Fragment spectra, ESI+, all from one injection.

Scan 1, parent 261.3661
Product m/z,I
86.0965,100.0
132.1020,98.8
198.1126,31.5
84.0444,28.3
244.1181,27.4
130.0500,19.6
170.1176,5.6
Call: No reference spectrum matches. No formula scored well. RT 445 s.

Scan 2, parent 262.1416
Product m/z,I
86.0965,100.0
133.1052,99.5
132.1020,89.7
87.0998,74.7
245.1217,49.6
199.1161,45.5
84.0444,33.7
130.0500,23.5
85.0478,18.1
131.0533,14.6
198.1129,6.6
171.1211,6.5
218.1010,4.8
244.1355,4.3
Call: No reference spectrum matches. No formula scored well. Low-mass fragments fit 132.1020 C6H14NO2+, 130.0500 C5H8NO3+, 86.0965 C5H12N+, 84.0444 C4H6NO+. RT 447 s.

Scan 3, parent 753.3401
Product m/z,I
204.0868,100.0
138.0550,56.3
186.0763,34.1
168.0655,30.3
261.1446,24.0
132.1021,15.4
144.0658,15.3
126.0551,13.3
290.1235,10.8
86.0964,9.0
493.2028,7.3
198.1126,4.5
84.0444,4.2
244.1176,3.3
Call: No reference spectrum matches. No formula scored well. Low-mass fragments fit 168.0655 C8H10NO3+, 144.0658 C6H10NO3+, 138.0550 C7H8NO2+, 132.1021 C6H14NO2+, 126.0551 C6H8NO2+, 86.0964 C5H12N+. RT 448 s.

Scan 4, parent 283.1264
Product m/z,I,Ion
283.1268,100.0,precursor
152.0319,46.1,C5H7NNaO3+
154.0840,36.3,C6H13NNaO2+
149.0963,29.3,C10H13O+
265.1162,26.6,C11H18N2NaO4+ (H2O lost)
215.2662,22.6,
170.0426,11.6,C5H9NNaO4+
97.1013,11.5,C7H13+
83.0856,8.2,C6H11+
135.1166,7.9,C10H15+
121.0648,7.0,C8H9O+
247.2431,6.9,
57.0702,6.8,C4H9+
69.0700,6.2,C5H9+
238.1057,6.1,C10H17NNaO4+ (CH3NO lost)
149.1324,5.9,C11H17+
109.1013,5.8,C8H13+
55.0545,5.3,C4H7+
Call: Tentatively gamma-Glutamylleucine, CC(C)CC(NC(=O)CCC(N)C(=O)O)C(=O)O or a related isomer (C11H20N2O5, [M+Na]+). Confidence 0.51. RT 450 s.

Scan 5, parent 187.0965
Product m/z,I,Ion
156.1385,100.0,
109.1013,59.5,C8H13+ (CH2O4 lost)
141.0911,43.6,C8H13O2+ (CH2O2 lost)
170.1540,38.6,
81.0700,34.3,C6H9+
127.0755,34.3,C7H11O2+ (C2H4O2 lost)
109.0649,28.8,C7H9O+ (C2H6O3 lost)
99.0805,28.5,C6H11O+ (C3H4O3 lost)
173.1173,23.7,
169.0859,23.0,C9H13O3+ (H2O lost)
67.0544,20.9,C5H7+
123.0806,18.3,C8H11O+ (CH2O2 + H2O lost)
95.0856,15.8,C7H11+ (C2H4O4 lost)
123.1168,14.9,
151.0755,12.3,C9H11O2+ (2 H2O lost)
187.0959,11.2,precursor
113.0597,9.9,C6H9O2+ (C3H6O2 lost)
105.0336,9.8,C7H5O+ (C2H10O3 lost)
Call: Likely formula C9H14O4 ([M+H]+, ion C9H15O4+). Confidence 0.91. RT 456 s.

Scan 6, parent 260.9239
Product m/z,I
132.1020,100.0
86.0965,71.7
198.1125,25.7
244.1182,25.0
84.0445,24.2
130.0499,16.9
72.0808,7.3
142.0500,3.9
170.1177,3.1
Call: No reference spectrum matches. No formula scored well. RT 457 s.

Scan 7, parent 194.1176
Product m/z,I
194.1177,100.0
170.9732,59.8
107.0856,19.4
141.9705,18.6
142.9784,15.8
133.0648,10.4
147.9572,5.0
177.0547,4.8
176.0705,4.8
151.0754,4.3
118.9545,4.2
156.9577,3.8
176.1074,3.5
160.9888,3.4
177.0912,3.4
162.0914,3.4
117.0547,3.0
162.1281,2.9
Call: Tentative composition C11H16NO2+. RT 458 s.

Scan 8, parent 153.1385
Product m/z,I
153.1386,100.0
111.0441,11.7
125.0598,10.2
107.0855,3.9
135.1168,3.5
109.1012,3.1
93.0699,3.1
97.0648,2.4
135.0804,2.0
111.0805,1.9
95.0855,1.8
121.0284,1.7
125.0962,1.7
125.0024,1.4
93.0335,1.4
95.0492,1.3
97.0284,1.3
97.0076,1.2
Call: Tentative composition C9H17N2+. This spectrum alone may not be enough to confirm it. RT 473 s.

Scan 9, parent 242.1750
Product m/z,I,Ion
70.0652,100.0,C4H8N+
242.1749,99.0,precursor
182.0815,10.2,
197.1288,7.3,
224.0914,6.8,
184.1331,6.8,C10H18NO2+ (C3H6O lost)
149.0963,6.3,C10H13O+ (C3H11NO2 lost)
224.1647,5.1,C13H22NO2+ (H2O lost)
206.1180,5.1,
166.0500,4.8,
130.0863,4.7,C6H12NO2+
224.1275,4.3,
126.8743,4.2,
196.0968,4.1,
216.1350,3.9,
95.0857,3.5,
127.9424,3.5,
Call: Likely formula C13H23NO3 ([M+H]+, ion C13H24NO3+). Confidence 0.70. RT 477 s.

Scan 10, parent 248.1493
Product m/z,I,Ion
109.0649,100.0,C7H9O+
177.0910,65.1,C11H13O2+ (H9NO3 lost)
230.1543,62.0,
167.1067,52.1,C10H15O2+ (CH7NO3 lost)
174.0915,41.7,
213.1121,40.3,C11H17O4+ (H2O + NH3 lost)
195.1019,27.2,C11H15O3+ (2 H2O + NH3 lost)
107.0855,26.6,C8H11+
149.0962,23.4,C10H13O+ (CH9NO4 lost)
202.0865,22.0,
121.1013,19.4,
155.0703,17.1,C8H11O3+ (C3H11NO2 lost)
230.1398,14.3,C11H20NO4+ (H2O lost)
153.0913,12.2,C9H13O2+ (C2H9NO3 lost)
137.0963,11.9,C9H13O+
141.0547,11.5,
139.1120,9.5,C9H15O+
111.0440,9.1,C6H7O2+
Call: Likely formula C11H18O5 ([M+NH4]+, ion C11H22NO5+). Confidence 0.89. RT 478 s.

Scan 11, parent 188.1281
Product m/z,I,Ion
74.0237,100.0,C2H4NO2+
142.1228,73.0,C8H16NO+ (CH2O2 lost)
115.1118,70.4,C7H15O+ (C2H3NO2 lost)
99.0805,46.1,C6H11O+ (C3H7NO2 lost)
188.1282,22.9,precursor
97.1013,19.1,C7H13+ (C2H5NO3 lost)
153.0911,18.1,C9H13O2+ (H2O + NH3 lost)
71.0856,14.0,C5H11+
170.1542,11.7,
171.0654,10.4,
171.1016,10.1,C9H15O3+ (NH3 lost)
125.0961,9.5,C8H13O+ (CH5NO2 lost)
55.0546,8.0,C4H7+
153.1279,7.8,
110.1046,7.4,
142.1592,6.5,
171.1385,5.6,
69.0701,5.3,C5H9+
Call: Tentatively 2-amino-4-oxononanoic acid, CCCCCC(=O)CC(N)C(=O)O (C9H17NO3, [M+H]+). Confidence 0.51. RT 480 s.
Chance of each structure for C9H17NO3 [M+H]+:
  2-amino-4-oxononanoic acid, CCCCCC(=O)CC(N)C(=O)O (0.51)
  other (0.49)

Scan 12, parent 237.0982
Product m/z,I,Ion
237.0985,100.0,precursor
153.0408,80.5,C5H5N4O2+ (C5H8O lost)
137.0459,21.7,C5H5N4O+
85.0649,20.5,C5H9O+
57.0338,5.2,C3H5O+
95.0853,3.5,C7H11+
219.1744,3.3,
219.1487,2.7,
105.0702,2.7,
135.1168,2.6,
123.1170,2.5,
57.0701,2.5,
Call: Likely formula C10H12N4O3 ([M+H]+, ion C10H13N4O3+). Confidence 0.72. RT 481 s.

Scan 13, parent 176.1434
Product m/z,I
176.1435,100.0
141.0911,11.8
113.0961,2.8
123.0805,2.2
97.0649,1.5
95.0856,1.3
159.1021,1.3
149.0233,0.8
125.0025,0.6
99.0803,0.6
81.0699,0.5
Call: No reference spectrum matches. No formula scored well. Low-mass fragments fit 95.0856 C7H11+. RT 485 s.

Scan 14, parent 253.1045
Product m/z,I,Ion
253.1047,100.0,precursor
89.0597,56.5,C4H9O2+
133.0860,19.1,C6H13O3+
98.9841,13.3,
235.0939,12.7,C11H16NaO4+ (H2O lost)
197.1172,11.9,
177.1120,8.4,C8H17O4+ (C3HNaO lost)
59.0493,7.6,C3H7O+
151.0967,7.3,C6H15O4+
217.0818,7.3,
153.0406,6.4,
141.0545,6.0,C7H9O3+
179.1051,5.6,C9H16NaO2+ (C2H2O3 lost)
235.1443,5.1,
57.0701,4.3,C4H9+
147.1018,4.3,C7H15O3+
83.0854,4.0,C6H11+
129.0996,3.5,
Call: Tentative composition C11H18NaO5+. This ion alone may not settle the call. Confidence 0.82. RT 488 s.

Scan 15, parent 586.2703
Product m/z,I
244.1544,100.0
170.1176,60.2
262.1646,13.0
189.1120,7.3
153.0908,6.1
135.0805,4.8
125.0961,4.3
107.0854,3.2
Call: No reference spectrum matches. Ranked ion formulas (unconfirmed): C24H44NO15+ (79% of fragment height). Under C24H44NO15+: fragments: 262.1646 C12H24NO5+, 244.1544 C12H22NO4+, 189.1120 C9H17O4+, 170.1176 C9H16NO2+, 153.0908 C9H13O2+, 135.0805 C9H11O+, 125.0961 C8H13O+. Mass differences fit C12H20O10 to 262.1646. RT 495 s.

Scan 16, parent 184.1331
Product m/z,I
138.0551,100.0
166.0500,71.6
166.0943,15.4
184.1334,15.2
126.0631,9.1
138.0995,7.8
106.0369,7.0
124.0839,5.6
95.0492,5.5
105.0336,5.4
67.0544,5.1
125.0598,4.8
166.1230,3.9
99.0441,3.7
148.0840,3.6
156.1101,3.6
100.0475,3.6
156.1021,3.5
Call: Composition C10H18NO2+; not identified further. Much of the strong signal is not assigned to this ion. RT 497 s.

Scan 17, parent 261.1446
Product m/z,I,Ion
132.1020,100.0,C6H14NO2+
86.0965,72.4,C5H12N+
261.1455,47.9,precursor
243.0813,36.9,
84.0445,27.3,C4H6NO+
244.1185,27.1,C11H18NO5+ (NH3 lost)
198.1126,20.7,C10H16NO3+ (CH5NO2 lost)
130.0504,15.6,C5H8NO3+
72.0810,9.0,C4H10N+
143.1070,8.6,C8H15O2+
215.1187,7.6,
197.1371,7.4,
95.0859,5.5,C7H11+
215.1482,5.1,
201.0710,4.8,
216.2242,3.9,
70.0641,3.3,
Call: Tentatively gamma-Glutamylleucine, CC(C)CC(NC(=O)CCC(N)C(=O)O)C(=O)O or a related isomer (C11H20N2O5, [M+H]+). Confidence 0.55. RT 502 s.
Chance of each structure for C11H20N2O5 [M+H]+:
  gamma-Glutamylleucine, CC(C)CC(NC(=O)CCC(N)C(=O)O)C(=O)O (0.55)
  gamma-Glu-Ile, CCC(C)C(NC(=O)CCC(N)C(=O)O)C(=O)O (0.15)
  2-[[(4S)-4-amino-4-carboxybutanoyl]amino]hexanoic acid, CCCCC(NC(=O)CCC(N)C(=O)O)C(=O)O (0.08)
  other (0.22)

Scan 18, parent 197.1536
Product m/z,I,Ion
197.1537,100.0,precursor
141.0546,54.1,
165.1386,51.2,
95.0855,51.1,C7H11+
141.0910,46.8,C8H13O2+ (C4H8 lost)
179.1067,39.7,
109.1012,35.7,C8H13+ (C4H8O2 lost)
123.0804,29.6,C8H11O+ (C4H10O lost)
95.0492,29.5,C6H7O+
57.0702,27.6,C4H9+
123.1168,24.0,C9H15+ (C3H6O2 lost)
81.0700,23.1,C6H9+
161.1325,19.6,C12H17+ (2 H2O lost)
137.0962,19.3,C9H13O+ (C3H8O lost)
133.1013,18.8,C10H13+ (C2H8O2 lost)
151.1481,18.3,C11H19+ (CH2O2 lost)
137.1326,18.1,C10H17+ (C2H4O2 lost)
179.1432,16.8,C12H19O+ (H2O lost)
Call: Composition C12H21O2+; not identified further. Confidence 1.00. RT 515 s.

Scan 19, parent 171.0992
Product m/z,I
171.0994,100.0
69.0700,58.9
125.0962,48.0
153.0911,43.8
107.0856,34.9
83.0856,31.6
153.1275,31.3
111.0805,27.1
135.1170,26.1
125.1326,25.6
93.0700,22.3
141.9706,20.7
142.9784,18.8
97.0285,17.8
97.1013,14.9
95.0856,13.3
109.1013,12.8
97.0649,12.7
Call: Composition C7H16NaO3+; not identified further. This ion alone may not settle the call. RT 521 s.

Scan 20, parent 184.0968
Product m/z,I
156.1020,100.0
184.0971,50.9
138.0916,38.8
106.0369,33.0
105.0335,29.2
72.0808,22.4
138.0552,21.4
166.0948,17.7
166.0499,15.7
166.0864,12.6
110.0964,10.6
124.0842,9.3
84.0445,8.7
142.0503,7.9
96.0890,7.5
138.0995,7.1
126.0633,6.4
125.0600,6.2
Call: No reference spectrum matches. No formula scored well. Mass differences fit H2O to 166.0864, CO to 156.1020, CH2O2 to 138.0916, C2H6O to 138.0552. Low-mass fragments fit 166.0864 C9H12NO2+, 156.1020 C8H14NO2+, 142.0503 C6H8NO3+, 138.0916 C8H12NO+, 138.0552 C7H8NO2+, 125.0600 C7H9O2+, 110.0964 C7H12N+, 84.0445 C4H6NO+, 72.0808 C4H10N+. RT 528 s.

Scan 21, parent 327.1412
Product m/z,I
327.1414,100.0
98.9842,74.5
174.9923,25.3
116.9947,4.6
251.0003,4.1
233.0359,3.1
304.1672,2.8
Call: Tentative composition C14H24NaO7+. This spectrum alone may not be enough to confirm it. Confidence 0.74. RT 535 s.

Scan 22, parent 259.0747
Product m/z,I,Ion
213.0694,100.0,C9H13N2O2S+ (CH2O2 lost)
259.0746,25.6,precursor
74.0059,14.5,C2H4NS+
147.0651,12.8,C6H11O4+
129.0549,12.8,C6H9O3+
111.0442,7.9,C6H7O2+
101.0599,7.7,C5H9O2+
185.1176,6.1,
162.9811,3.7,
161.0968,3.6,
175.1120,3.3,
Call: Tentative composition C10H15N2O4S+. Confidence 0.64. RT 586 s.

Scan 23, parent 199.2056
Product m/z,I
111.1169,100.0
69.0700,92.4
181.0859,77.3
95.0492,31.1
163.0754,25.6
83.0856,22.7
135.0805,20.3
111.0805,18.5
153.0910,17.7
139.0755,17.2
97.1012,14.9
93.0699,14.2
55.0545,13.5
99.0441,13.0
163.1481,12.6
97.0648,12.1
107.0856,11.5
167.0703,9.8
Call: Likely formula C13H26O ([M+H]+, ion C13H27O+). RT 596 s.

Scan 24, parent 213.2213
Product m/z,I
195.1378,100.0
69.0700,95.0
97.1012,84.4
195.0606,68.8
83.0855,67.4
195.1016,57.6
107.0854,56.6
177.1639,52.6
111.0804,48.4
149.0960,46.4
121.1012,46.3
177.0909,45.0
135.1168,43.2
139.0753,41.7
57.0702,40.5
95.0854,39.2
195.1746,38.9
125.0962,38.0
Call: Likely formula C14H28O ([M+H]+, ion C14H29O+). RT 597 s.

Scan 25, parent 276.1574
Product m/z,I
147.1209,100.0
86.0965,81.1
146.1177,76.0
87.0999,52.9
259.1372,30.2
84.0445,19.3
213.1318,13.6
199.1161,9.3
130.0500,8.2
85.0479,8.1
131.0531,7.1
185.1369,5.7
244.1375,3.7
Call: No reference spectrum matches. No formula scored well. Low-mass fragments fit 146.1177 C7H16NO2+, 130.0500 C5H8NO3+, 86.0965 C5H12N+, 84.0445 C4H6NO+. RT 605 s.

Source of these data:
Listed for the study as a whole: Synechococcus, environmental samples
Instrument: Q Exactive HF
Preparation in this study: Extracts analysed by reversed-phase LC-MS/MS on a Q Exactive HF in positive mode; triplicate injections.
This injection: method: positive mode LC-MS/MS, Q Exactive HF; material: algae extract
Title: DOM Interlab-LCMS 2021 - Lab24
